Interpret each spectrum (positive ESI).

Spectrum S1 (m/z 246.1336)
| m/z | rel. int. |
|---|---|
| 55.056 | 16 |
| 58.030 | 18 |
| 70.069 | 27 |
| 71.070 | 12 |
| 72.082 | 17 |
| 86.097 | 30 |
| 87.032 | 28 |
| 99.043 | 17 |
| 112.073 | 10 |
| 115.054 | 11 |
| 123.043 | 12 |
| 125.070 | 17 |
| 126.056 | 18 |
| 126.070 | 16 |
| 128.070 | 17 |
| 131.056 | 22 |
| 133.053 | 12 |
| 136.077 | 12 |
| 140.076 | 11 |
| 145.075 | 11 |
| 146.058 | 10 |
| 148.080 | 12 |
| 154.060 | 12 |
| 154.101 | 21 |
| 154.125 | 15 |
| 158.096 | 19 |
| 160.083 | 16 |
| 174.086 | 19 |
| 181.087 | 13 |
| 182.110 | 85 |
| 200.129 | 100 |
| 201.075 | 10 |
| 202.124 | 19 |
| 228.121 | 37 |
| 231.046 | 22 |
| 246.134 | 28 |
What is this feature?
Likely formula C11H19NO5 ([M+H]+, ion C11H20NO5+). Retention 100 s.

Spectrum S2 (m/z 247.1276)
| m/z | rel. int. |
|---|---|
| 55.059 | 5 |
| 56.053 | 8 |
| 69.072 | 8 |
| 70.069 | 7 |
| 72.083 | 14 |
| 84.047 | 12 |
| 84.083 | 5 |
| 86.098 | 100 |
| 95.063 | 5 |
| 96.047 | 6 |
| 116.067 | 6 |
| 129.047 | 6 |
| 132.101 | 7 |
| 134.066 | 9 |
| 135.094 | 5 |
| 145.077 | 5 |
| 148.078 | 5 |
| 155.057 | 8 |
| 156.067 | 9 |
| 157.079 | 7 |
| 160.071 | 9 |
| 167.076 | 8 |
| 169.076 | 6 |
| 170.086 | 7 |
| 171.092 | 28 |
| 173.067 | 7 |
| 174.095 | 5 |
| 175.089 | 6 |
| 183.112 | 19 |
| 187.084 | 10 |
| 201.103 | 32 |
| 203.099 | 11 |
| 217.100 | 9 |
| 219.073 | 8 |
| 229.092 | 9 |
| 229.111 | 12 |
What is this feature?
Ion formula probably C10H19N2O5+. Some main peaks are unassigned, so the spectrum may be mixed. Retention 97 s.

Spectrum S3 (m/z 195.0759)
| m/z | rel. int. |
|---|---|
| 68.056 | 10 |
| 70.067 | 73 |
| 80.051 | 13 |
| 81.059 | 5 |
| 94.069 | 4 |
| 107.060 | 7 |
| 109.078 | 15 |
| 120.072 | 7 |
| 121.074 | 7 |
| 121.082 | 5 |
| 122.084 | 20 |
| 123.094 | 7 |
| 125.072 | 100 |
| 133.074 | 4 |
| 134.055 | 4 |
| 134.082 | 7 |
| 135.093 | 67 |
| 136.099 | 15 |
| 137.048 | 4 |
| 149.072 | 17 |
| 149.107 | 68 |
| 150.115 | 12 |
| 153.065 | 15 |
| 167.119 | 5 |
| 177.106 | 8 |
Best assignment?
The ion is C9H11N2O3+. This scan alone may not settle the call. Retention 98 s.

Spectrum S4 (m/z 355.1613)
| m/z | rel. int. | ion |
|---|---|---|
| 70.067 | 100 |  |
| 84.045 | 88 | C4H6NO+ |
| 86.098 | 35 |  |
| 87.101 | 13 |  |
| 116.071 | 24 | C5H10NO2+ |
| 121.064 | 6 |  |
| 129.066 | 13 | C5H9N2O2+ |
| 130.048 | 57 |  |
| 132.102 | 24 | C6H14NO2+ |
| 133.106 | 14 |  |
| 147.076 | 55 | C5H11N2O3+ |
| 163.086 | 5 | C9H11N2O+ |
| 164.089 | 5 |  |
| 166.095 | 6 |  |
| 178.072 | 27 | C6H12NO5+ |
| 178.086 | 5 | C10H12NO2+ |
| 181.097 | 98 | C9H13N2O2+ |
| 191.075 | 8 |  |
| 195.078 | 7 | C9H11N2O3+ |
| 206.116 | 11 |  |
| 207.104 | 15 |  |
| 208.107 | 7 |  |
| 209.092 | 60 | C10H13N2O3+ |
| 212.095 | 7 |  |
| 212.109 | 6 |  |
| 213.128 | 16 | C13H15N3+• |
| 224.077 | 15 |  |
| 226.060 | 5 |  |
| 226.121 | 12 |  |
| 227.104 | 18 | C10H15N2O4+ |
| 237.082 | 5 | C6H13N4O6+ |
| 240.096 | 14 |  |
| 267.112 | 5 |  |
| 309.142 | 7 |  |
| 337.144 | 11 |  |
| 355.157 | 44 |  |
Best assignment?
Likely formula C15H22N4O6 ([M+H]+, ion C15H23N4O6+). Retention 99 s.
Structure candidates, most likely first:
Glu-Pro-Gln, NC(=O)CCC(NC(=O)C1CCCN1C(=O)C(N)CCC(=O)O)C(=O)O as [M+H-H2O]+, p=19%
NC(=O)CCC(NC(=O)C1CCCN1C(=O)C1CCC(=O)N1)C(=O)O as [M+H]+ (in silico), p=15%
something else, p=66%

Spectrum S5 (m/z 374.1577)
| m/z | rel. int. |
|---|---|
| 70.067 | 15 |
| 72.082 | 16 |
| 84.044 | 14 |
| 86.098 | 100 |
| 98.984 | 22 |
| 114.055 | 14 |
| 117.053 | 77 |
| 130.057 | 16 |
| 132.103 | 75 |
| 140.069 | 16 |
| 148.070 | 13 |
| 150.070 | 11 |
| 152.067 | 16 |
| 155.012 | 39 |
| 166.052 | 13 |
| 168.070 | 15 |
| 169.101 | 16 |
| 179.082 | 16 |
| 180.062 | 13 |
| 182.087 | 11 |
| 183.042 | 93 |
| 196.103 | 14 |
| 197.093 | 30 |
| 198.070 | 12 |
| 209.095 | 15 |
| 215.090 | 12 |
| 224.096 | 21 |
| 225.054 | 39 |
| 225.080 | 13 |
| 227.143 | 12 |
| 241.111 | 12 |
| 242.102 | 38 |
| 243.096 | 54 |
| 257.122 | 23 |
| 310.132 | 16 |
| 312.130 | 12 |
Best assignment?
Fragments with one fitting formula: 169.101 C13H13+, 132.103 C6H14NO2+, 114.055 C5H8NO2+, 86.098 C5H12N+, 84.044 C4H6NO+, 72.082 C4H10N+. Retention 101 s.

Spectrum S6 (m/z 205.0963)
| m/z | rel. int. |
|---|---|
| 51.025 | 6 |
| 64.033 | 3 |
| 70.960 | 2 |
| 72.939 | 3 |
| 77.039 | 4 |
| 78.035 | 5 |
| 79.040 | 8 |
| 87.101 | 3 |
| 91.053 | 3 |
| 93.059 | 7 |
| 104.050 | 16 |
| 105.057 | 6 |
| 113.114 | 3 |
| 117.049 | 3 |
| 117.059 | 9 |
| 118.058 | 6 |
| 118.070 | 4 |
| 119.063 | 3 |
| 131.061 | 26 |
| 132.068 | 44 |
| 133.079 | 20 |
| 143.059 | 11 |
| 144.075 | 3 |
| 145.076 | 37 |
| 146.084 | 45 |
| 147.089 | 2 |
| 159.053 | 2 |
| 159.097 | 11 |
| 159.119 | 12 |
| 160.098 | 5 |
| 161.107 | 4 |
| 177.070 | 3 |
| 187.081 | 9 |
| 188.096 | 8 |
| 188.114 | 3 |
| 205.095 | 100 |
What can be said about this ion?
Formula candidates: C11H13N2O2+ (score 0.77, explains 53%). If right, neutral C11H12N2O2, [M+H]+. Assuming C11H13N2O2+: peaks explained: 161.107 C10H13N2+, 145.076 C9H9N2+, 131.061 C8H7N2+, 104.050 C7H6N+, 78.035 C5H4N+, 77.039 C6H5+. Mass differences fit C2H4O2 to 145.076. Retention 100 s.

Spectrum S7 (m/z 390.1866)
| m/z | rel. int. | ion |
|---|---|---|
| 70.067 | 13 |  |
| 84.082 | 14 |  |
| 86.097 | 100 | C5H12N+ |
| 100.076 | 12 | C5H10NO+ |
| 121.059 | 13 |  |
| 130.050 | 14 | C5H8NO3+ |
| 130.090 | 70 |  |
| 132.101 | 46 | C6H14NO2+ |
| 140.072 | 12 | C7H10NO2+ |
| 144.098 | 49 |  |
| 150.092 | 11 | C9H12NO+ |
| 156.071 | 14 |  |
| 160.080 | 11 |  |
| 169.095 | 10 |  |
| 173.087 | 12 |  |
| 189.118 | 23 |  |
| 190.106 | 38 |  |
| 198.091 | 14 | C13H12NO+ |
| 213.079 | 15 | C13H11NO2+• |
| 215.132 | 44 | C14H17NO+• |
| 223.088 | 15 |  |
| 225.166 | 18 |  |
| 229.160 | 27 | C14H19N3+• |
| 241.078 | 41 |  |
| 241.117 | 13 |  |
| 253.164 | 14 |  |
| 259.078 | 12 |  |
| 259.097 | 20 | C15H15O4+ |
| 260.094 | 13 | C14H14NO4+ |
| 268.998 | 12 |  |
| 275.128 | 19 | C14H17N3O3+• |
| 354.145 | 14 | C16H22N2O7+• |
| 357.057 | 16 |  |
| 372.155 | 26 | C16H24N2O8+• |
| 372.172 | 12 |  |
| 372.192 | 17 |  |
What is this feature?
Likely formula C16H27N3O8 ([M+H]+, ion C16H28N3O8+). This scan alone may not settle the call. Retention 101 s.

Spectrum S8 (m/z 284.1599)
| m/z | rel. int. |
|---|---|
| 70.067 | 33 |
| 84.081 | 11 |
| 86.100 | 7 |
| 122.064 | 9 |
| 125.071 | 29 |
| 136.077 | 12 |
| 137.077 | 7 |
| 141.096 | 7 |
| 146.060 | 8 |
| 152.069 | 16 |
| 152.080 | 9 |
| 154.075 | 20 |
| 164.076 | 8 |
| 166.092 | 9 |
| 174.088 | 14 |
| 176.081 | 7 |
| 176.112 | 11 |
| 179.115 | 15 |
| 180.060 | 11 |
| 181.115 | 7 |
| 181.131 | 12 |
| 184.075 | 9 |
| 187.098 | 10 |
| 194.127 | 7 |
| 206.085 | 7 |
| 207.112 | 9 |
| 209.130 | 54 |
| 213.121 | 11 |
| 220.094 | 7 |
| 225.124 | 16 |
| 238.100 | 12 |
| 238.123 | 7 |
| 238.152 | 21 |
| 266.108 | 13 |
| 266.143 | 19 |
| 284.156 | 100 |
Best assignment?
Mass differences fit C2H5NO2 to 209.130. Fragments with one fitting formula: 84.081 C5H10N+. Retention 97 s.

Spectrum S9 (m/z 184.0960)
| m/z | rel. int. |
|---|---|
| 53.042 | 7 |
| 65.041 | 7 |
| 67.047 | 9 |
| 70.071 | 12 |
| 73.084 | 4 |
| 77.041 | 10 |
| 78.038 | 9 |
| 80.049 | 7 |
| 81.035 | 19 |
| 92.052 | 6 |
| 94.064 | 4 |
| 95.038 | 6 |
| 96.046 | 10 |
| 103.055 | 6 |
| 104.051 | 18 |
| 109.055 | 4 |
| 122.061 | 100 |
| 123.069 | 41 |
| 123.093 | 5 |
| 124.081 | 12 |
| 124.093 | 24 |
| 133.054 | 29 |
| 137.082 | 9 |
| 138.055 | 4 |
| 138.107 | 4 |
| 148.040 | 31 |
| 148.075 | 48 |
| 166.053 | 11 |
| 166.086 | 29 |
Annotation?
Mass differences fit H2O to 166.086, 2 H2O to 148.075. Fragments with one fitting formula: 81.035 C5H5O+, 80.049 C5H6N+. Retention 97 s.

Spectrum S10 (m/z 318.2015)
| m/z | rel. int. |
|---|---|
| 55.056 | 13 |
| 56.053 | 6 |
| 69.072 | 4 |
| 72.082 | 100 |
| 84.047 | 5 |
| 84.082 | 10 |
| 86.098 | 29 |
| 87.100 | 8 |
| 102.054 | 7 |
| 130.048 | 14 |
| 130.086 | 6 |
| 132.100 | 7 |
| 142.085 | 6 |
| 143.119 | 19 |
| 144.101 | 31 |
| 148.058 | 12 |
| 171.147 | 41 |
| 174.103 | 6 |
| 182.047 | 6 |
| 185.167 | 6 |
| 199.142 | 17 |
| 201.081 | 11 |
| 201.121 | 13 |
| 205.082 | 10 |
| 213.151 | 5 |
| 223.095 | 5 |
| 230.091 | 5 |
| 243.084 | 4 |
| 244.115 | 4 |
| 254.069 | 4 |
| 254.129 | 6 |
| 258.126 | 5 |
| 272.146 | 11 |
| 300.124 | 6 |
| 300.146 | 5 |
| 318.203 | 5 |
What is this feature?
The ion is C14H28N3O5+. This scan alone may not settle the call. Some main peaks are unassigned, so the spectrum may be mixed. Retention 102 s.

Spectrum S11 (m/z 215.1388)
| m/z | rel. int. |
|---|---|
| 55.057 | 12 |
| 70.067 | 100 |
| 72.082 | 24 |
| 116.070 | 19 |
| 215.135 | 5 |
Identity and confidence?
The ion is C10H19N2O3+. This scan alone may not settle the call. Some main peaks are unassigned, so the spectrum may be mixed. Retention 99 s.

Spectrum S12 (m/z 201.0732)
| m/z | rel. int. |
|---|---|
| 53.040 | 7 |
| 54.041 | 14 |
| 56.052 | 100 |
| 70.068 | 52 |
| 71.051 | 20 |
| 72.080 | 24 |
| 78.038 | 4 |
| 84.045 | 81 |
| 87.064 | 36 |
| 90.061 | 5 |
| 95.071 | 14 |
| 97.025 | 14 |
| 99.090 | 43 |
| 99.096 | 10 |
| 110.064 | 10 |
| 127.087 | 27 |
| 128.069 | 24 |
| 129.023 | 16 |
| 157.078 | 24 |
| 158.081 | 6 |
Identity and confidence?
Ion formula probably C7H14NaO5+. The call may need more than this one scan. Some main peaks are unassigned, so the spectrum may be mixed. Retention 101 s.

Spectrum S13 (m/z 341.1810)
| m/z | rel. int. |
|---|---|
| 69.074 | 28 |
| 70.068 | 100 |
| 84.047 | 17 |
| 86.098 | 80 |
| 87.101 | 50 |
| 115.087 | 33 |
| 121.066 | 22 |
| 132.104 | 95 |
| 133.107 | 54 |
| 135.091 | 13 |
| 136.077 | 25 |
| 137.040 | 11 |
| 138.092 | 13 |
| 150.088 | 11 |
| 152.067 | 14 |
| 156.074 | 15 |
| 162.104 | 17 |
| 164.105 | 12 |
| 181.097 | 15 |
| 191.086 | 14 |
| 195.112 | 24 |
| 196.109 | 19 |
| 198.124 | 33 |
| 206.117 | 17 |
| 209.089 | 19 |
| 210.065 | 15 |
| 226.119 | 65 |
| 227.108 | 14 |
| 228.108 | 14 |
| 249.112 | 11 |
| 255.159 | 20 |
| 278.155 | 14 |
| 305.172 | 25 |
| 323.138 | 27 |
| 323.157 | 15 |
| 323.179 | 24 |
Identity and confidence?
Fragments with one fitting formula: 138.092 C8H12NO+, 136.077 C8H10NO+, 121.066 C8H9O+, 115.087 C5H11N2O+. Retention 96 s.

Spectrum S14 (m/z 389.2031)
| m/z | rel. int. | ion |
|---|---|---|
| 70.068 | 11 |  |
| 72.082 | 9 | C4H10N+ |
| 83.061 | 12 | C4H7N2+ |
| 84.045 | 35 | C4H6NO+ |
| 84.082 | 14 |  |
| 86.097 | 100 | C5H12N+ |
| 128.070 | 9 | C6H10NO2+ |
| 130.048 | 21 |  |
| 131.118 | 36 | C6H15N2O+ |
| 132.103 | 9 | C6H14NO2+ |
| 147.075 | 9 |  |
| 148.063 | 9 |  |
| 150.091 | 9 | C9H12NO+ |
| 184.070 | 8 |  |
| 187.103 | 10 |  |
| 189.120 | 32 |  |
| 195.079 | 8 |  |
| 197.127 | 14 |  |
| 208.098 | 23 | C11H14NO3+ |
| 213.094 | 9 |  |
| 214.153 | 10 |  |
| 215.140 | 10 | C10H19N2O3+ |
| 216.099 | 13 | C8H14N3O4+ |
| 225.130 | 14 |  |
| 240.131 | 11 |  |
| 241.086 | 35 |  |
| 242.149 | 46 | C11H20N3O3+ |
| 247.123 | 13 |  |
| 258.107 | 61 |  |
| 258.135 | 8 | C12H20NO5+ |
| 259.094 | 43 | C10H15N2O6+ |
| 276.114 | 12 |  |
| 276.125 | 8 | C15H18NO4+ |
| 345.155 | 8 |  |
| 371.223 | 13 |  |
| 372.190 | 11 |  |
Annotation?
[M+H]+ of C16H28N4O7; a weak lead is Leu-Gln-Glu, CC(C)CC(N)C(=O)NC(CCC(N)=O)C(=O)NC(CCC(=O)O)C(=O)O or something close to it. Retention 98 s.
Structure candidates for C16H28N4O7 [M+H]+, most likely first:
Ile-Gln-Glu, CCC(C)C(N)C(=O)NC(CCC(N)=O)C(=O)NC(CCC(=O)O)C(=O)O, p=17%
Leu-Gln-Glu, CC(C)CC(N)C(=O)NC(CCC(N)=O)C(=O)NC(CCC(=O)O)C(=O)O, p=11%
something else, p=72%

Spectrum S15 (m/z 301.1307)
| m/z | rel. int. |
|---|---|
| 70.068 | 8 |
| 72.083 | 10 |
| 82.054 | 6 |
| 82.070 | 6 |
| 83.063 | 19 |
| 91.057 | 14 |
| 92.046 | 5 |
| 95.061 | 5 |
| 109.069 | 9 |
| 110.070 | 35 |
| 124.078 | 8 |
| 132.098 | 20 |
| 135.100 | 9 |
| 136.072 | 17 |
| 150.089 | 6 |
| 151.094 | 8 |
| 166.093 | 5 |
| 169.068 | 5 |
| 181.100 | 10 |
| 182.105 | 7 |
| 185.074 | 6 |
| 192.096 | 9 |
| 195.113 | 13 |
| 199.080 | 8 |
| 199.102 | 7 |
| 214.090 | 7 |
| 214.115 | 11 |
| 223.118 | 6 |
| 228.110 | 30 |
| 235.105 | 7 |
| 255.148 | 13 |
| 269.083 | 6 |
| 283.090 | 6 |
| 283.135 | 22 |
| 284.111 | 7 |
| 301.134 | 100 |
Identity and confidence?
Fragments with one fitting formula: 95.061 C5H7N2+. Retention 97 s.

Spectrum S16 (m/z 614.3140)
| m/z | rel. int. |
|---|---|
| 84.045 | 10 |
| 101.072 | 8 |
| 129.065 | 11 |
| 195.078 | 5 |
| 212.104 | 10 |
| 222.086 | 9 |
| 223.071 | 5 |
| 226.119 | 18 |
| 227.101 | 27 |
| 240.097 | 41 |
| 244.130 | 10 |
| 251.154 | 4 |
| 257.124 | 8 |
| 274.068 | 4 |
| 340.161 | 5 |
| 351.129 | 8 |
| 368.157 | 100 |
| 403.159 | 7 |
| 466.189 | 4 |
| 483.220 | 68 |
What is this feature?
Fragments with one fitting formula: 101.072 C4H9N2O+, 84.045 C4H6NO+. Retention 101 s.

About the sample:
Source given for the study: vinegar
Instrument: Agilent 5977B,  TripleTOF5600
Material: commercial vinegar
Dataset: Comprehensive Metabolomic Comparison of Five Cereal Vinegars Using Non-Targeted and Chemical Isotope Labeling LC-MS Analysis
